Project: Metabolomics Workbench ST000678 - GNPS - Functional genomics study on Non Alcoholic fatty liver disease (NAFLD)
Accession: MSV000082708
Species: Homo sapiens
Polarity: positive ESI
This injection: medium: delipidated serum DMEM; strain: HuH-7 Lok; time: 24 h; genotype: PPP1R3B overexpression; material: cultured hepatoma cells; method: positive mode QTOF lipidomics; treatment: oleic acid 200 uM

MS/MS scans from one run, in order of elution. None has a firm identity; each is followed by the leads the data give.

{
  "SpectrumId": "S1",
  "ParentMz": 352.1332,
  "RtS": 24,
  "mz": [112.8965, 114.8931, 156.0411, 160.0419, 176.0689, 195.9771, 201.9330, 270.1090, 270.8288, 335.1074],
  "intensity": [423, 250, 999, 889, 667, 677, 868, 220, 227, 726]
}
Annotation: Losses from the precursor: NH3 to 335.1074. Ion formula probably C16H22N3O4S+.

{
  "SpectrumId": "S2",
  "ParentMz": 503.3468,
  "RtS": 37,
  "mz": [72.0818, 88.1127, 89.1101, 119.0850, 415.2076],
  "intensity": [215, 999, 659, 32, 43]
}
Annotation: Low-mass fragments fit 88.1127 C5H14N+, 72.0818 C4H10N+.

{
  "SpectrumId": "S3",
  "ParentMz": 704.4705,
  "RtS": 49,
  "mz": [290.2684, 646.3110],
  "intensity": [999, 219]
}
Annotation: Candidate ion formulas, none certain: C40H66NO9+ (57% of fragment height).
